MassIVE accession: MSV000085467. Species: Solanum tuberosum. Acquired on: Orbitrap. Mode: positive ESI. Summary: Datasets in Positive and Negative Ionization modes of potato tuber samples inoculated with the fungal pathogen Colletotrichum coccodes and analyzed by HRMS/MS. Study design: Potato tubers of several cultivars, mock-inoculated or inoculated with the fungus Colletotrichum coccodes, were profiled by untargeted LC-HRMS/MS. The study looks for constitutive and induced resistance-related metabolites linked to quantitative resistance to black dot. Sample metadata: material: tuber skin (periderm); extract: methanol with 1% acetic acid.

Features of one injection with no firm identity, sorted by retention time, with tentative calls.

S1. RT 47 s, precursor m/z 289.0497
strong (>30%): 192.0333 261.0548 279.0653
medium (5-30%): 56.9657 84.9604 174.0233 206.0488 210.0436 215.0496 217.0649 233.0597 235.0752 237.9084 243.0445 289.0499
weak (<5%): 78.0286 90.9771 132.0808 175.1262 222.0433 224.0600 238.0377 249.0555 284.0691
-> Precursor loses CO to 261.0548, C2H2O3 to 215.0496. No confident formula. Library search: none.

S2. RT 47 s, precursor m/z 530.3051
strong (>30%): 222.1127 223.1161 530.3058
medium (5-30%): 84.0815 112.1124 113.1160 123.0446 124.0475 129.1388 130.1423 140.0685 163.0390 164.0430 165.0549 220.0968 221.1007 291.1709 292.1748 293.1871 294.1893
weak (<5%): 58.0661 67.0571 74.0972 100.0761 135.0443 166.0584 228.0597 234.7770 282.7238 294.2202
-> Ion C28H41N4O6+, likely [M+H]+ of C28H40N4O6; structure open. What was isolated is the M+1 isotope of that ion.

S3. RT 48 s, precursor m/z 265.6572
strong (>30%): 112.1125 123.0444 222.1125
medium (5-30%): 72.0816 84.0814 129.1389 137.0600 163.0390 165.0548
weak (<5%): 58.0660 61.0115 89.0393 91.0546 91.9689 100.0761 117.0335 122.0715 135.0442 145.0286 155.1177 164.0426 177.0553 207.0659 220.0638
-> No confident formula. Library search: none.

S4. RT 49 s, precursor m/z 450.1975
strong (>30%): 73.0293 [C3H5O2+] 85.0291 [C4H5O2+] 97.0290 [C5H5O2+] 115.0394 [C5H7O3+] 121.0652 [C8H9O+] 127.0393 [C6H7O3+] 133.0498 [C5H9O4+] 145.0497 [C6H9O4+]
medium (5-30%): 55.0188 [C3H3O+] 57.0344 [C3H5O+] 61.0294 [C2H5O2+] 69.0344 [C4H5O+] 87.0447 [C4H7O2+] 91.0397 [C3H7O3+] 99.0447 [C5H7O2+] 103.0395 [C4H7O3+] 109.0290 [C6H5O2+] 145.0649 [C10H9O+] 159.0807 [C11H11O+] 163.0603 [C6H11O5+] 163.0755 [C10H11O2+] 175.0754 [C11H11O2+] 187.0755 [C12H11O2+] 205.0863 [C12H13O3+] 217.0859 [C13H13O3+] 223.0603 [C11H11O5+] 229.0856 [C14H13O3+] 235.0962 [C13H15O4+] 247.0967 [C14H15O4+] 253.1072 [C13H17O5+] 259.0810 [C11H15O7+] 265.1069 271.1178 [C13H19O6+] 295.1023 [C11H19O9+] 301.1294 [C14H21O7+] 450.1972 [precursor]
-> Tentatively OCC1OC(OCCc2ccc(O)cc2)C(OC2OCC(O)C(O)C2O)C(O)C1O or a related isomer (C19H28O11, [M+NH4]+).
Structure candidates for C19H28O11 [M+NH4]+, most likely first: OCC1OC(OCCc2ccc(O)cc2)C(OC2OCC(O)C(O)C2O)C(O)C1O: 29%; OCCc1ccc(OC2OC(COC3OCC(O)C(O)C3O)C(O)C(O)C2O)cc1: 9%; Oc1ccc(CCOC2OC(COC3OCC(O)C(O)C3O)C(O)C(O)C2O)cc1: 8%; Darendoside A, OCC1OC(OCCc2ccc(O)cc2)C(OC2OCC(O)(CO)C2O)C(O)C1O: 3%; other: 51%

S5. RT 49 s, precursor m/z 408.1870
strong (>30%): 167.0704 [C9H11O3+]
medium (5-30%): 211.0964 [C11H15O4+] 229.1073 [C11H17O5+]
weak (<5%): 85.0292 97.0287 149.0600 181.0862 193.0861 [C11H13O3+]
-> Tentatively COc1cc(CC(O)CO)cc(OC)c1OC1OC(CO)C(O)C(O)C1O or a related isomer (C17H26O10, [M+NH4]+).
Structure candidates for C17H26O10 [M+NH4]+, most likely first: COc1cc(CC(O)CO)cc(OC)c1OC1OC(CO)C(O)C(O)C1O: 53%; Todatriol glucoside, COc1cc(CC(O)COC2OC(CO)C(O)C(O)C2O)cc(O)c1OC: 10%; COc1cc(CC(O)COC2OC(CO)C(O)C(O)C2O)cc(OC)c1O: 6%; other: 31%

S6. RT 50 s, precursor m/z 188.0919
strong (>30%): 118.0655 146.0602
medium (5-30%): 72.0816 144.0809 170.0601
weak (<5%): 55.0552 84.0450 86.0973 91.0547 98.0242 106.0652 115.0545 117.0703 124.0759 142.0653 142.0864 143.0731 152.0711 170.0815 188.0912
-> Ion formula probably C8H14NO4+. A better scan would help confirm this. Some main peaks are unassigned, so the spectrum may be mixed.

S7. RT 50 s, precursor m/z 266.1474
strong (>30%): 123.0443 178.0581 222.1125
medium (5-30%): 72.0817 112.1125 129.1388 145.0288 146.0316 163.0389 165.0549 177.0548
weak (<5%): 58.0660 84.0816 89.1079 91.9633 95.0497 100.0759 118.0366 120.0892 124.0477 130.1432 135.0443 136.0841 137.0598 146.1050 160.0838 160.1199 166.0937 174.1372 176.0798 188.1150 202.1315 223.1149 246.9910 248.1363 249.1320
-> Ion formula C15H21O4+; adduct and structure open. What was isolated is the M+1 isotope of that ion.

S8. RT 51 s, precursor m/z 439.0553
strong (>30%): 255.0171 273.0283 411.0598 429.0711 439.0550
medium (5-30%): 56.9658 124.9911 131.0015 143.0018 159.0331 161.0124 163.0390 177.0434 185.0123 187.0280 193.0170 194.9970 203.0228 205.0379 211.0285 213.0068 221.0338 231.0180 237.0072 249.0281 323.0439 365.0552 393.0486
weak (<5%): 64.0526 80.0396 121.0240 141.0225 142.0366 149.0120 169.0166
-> Likely metal adduct ion.

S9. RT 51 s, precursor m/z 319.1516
strong (>30%): 277.1296 [C13H17N4O3+ (loss of CH2N2)] 302.1247 [C14H16N5O3+ (loss of NH3)] 319.1517 [precursor]
medium (5-30%): 111.0556 [C5H7N2O+] 132.0443 [C8H6NO+] 231.0765 [C12H11N2O3+ (loss of C2H8N4)] 233.1401 [C12H17N4O+ (loss of C2H2N2O2)] 259.1190 [C13H15N4O2+ (loss of CH4N2O)] 284.1146 [C14H14N5O2+ (loss of H2O + NH3)]
weak (<5%): 56.0504 60.0566 87.0562 89.1140 113.0711 126.0671 134.0594 140.0822 147.9295 150.0552 165.0655 187.0863 202.0979 230.0940 242.0931 257.1028 301.1407
-> Ion formula probably C14H19N6O3+.

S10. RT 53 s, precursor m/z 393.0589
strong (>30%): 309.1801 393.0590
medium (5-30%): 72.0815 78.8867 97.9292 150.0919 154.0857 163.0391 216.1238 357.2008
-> By mass alone: 150.0919 C9H12NO+, 72.0815 C4H10N+. No confident formula. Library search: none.

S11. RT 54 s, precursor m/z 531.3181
strong (>30%): 222.1125 [C12H16NO3+ (piece *CCCNC(=O)CCc1ccc(O)c(O)c1)] 293.1860 [C16H25N2O3+ (piece *CCCCNCCCNC(=O)CCc1ccc(O)c(O)c1)] 531.3181 [precursor]
medium (5-30%): 112.1125 [C7H14N+] 123.0443 [C7H7O2+ (piece *Cc1ccc(O)c(O)c1)] 165.0548 [C9H9O3+ (piece *C(=O)CCc1ccc(O)c(O)c1)]
weak (<5%): 58.0660 72.0815 84.0815 100.0761 129.1389 130.1227 163.0389
-> [M+H]+ of C28H42N4O6, probably Kukoamine A, O=C(CCc1ccc(O)c(O)c1)NCCCNCCCCNCCCNC(=O)CCc1ccc(O)c(O)c1.
Structure candidates for C28H42N4O6 [M+H]+, most likely first: Kukoamine A, O=C(CCc1ccc(O)c(O)c1)NCCCNCCCCNCCCNC(=O)CCc1ccc(O)c(O)c1: 82%; Kukoamine B, NCCCN(CCCCNCCCNC(=O)CCc1ccc(O)c(O)c1)C(=O)CCc1ccc(O)c(O)c1: 14%; other: 4%

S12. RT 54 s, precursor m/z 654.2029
strong (>30%): 175.0390 [C10H7O3+] 207.0653 [C11H11O4+]
medium (5-30%): 119.0495 [C8H7O+] 124.0396 [C6H6NO2+] 147.0441 [C9H7O2+]
weak (<5%): 69.0343 81.0341 85.0289 91.0549 [C7H7+] 109.0286 157.0397 163.0388 179.0705 351.1074 369.1183 531.1727
-> Ion formula probably C29H36NO16+.

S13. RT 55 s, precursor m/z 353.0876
strong (>30%): 83.0500 [C5H7O+] 111.0445 [C6H7O2+] 123.0444 [C7H7O2+] 179.0340 [C9H7O4+] 353.0864 [precursor]
medium (5-30%): 67.0551 [C5H7+] 69.0344 [C4H5O+] 85.0292 [C4H5O2+] 93.0341 [C6H5O+] 95.0498 [C6H7O+] 105.0339 [C7H5O+] 129.0550 [C6H9O3+] 133.0286 [C8H5O2+] 135.0440 [C8H7O2+] 139.0391 [C7H7O3+] 151.0392 [C8H7O3+] 157.0495 [C7H9O4+] 161.0234 [C9H5O3+] 163.0389 [C9H7O3+] 164.0470 181.0646 [C13H9O+] 197.0444 [C9H9O5+] 199.0755 [C13H11O2+] 245.0808 [C14H13O4+] 299.0559 [C16H11O6+ (loss of 3 H2O)] 307.0810 [C15H15O7+ (loss of CH2O2)]
weak (<5%): 107.0496 121.0289 153.0695 [C12H9+] 197.0607 [C13H9O2+] 207.0294 [C10H7O5+] 215.0705 221.0437 225.0546 243.0650 [C14H11O4+] 335.0752 [C16H15O8+ (loss of H2O)]
-> Ion C16H17O9+, likely [M+H]+ of C16H16O9; structure open.
Structure candidates for C16H16O9 [M+H]+, most likely first: Chlorogenoquinone (Not validated), O=C(C=CC1=CC(=O)C(=O)C=C1)OC1CC(O)(C(=O)O)CC(O)C1O: 30%; other: 70%

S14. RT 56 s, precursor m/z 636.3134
strong (>30%): 222.1125 [C12H16NO3+] 474.2602 [C25H36N3O6+] 636.3129 [precursor]
medium (5-30%): 72.0816 [C4H10N+] 100.0763 [C5H10NO+] 123.0444 [C7H7O2+] 165.0549 [C9H9O3+] 236.1287 [C13H18NO3+]
weak (<5%): 58.0661 63.8949 203.7904 241.2715 241.9387 293.1878 384.1654 426.8179 457.2367 504.8355 507.5046
-> Tentatively O=C(CCc1ccc(O)c(O)c1)NCCCCNCCCNC(=O)CCc1ccc(O)c(OC2OC(CO)C(O)C(O)C2O)c1 or a related isomer (C31H45N3O11, [M+H]+).
Structure candidates for C31H45N3O11 [M+H]+, most likely first: O=C(CCc1ccc(O)c(O)c1)NCCCCNCCCNC(=O)CCc1ccc(O)c(OC2OC(CO)C(O)C(O)C2O)c1: 10%; other: 90%

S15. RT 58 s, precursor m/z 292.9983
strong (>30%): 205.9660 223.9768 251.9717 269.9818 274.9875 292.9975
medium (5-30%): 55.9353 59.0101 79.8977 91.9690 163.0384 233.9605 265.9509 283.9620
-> Likely inorganic or metal-containing ion.
